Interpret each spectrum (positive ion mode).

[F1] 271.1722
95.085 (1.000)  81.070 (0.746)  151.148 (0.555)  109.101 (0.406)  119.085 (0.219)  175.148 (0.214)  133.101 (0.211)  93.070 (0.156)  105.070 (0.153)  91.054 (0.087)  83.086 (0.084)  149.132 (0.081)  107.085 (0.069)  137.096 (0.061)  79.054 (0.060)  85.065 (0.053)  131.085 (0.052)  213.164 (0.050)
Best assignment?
Ion formula probably C15H27O2S+. (p = 0.78). Eluted at 251 s.
Assigned peaks: 175.148: C13H19+ loss of C2H8O2S; 151.148: C11H19+; 149.132: C11H17+; 137.096: C9H13O+; 133.101: C10H13+; 131.085: C10H11+; 119.085: C9H11+; 109.101: C8H13+; 107.085: C8H11+; 105.070: C8H9+; 95.085: C7H11+; 93.070: C7H9+; 91.054: C7H7+; 85.065: C5H9O+; 83.086: C6H11+; 81.070: C6H9+; 79.054: C6H7+

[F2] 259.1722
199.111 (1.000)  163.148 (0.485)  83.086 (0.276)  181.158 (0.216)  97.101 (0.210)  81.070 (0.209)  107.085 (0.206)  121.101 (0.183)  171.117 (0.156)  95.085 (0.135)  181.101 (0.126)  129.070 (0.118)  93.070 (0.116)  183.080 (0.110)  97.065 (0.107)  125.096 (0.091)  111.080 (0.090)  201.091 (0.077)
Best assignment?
Fragments with one fitting formula: 125.096 C8H13O+, 111.080 C7H11O+, 97.101 C7H13+, 97.065 C6H9O+, 95.085 C7H11+, 83.086 C6H11+, 81.070 C6H9+. Eluted at 251 s.

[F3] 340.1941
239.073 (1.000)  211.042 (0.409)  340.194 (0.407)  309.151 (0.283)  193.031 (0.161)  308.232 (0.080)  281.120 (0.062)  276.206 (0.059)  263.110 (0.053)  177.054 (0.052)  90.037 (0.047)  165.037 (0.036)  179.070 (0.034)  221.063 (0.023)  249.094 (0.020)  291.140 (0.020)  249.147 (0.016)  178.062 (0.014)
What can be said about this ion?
Ion formula probably C18H30NO3S+. (p = 0.51). Eluted at 253 s.
Assigned peaks: 340.194: precursor; 309.151: C17H25O3S+ loss of CH5N; 281.120: C15H21O3S+ loss of C3H9N; 263.110: C15H19O2S+ loss of C3H11NO; 239.073: C12H15O3S+; 211.042: C10H11O3S+; 177.054: C10H9O3+; 90.037: C3H8NS+

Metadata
Organism: Pseudomonas
Mass spectrometer: Q Exactive
Study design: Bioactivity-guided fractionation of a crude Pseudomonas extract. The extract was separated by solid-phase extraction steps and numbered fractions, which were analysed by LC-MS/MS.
Fraction: 18
Project: Fractions Pseudomonas
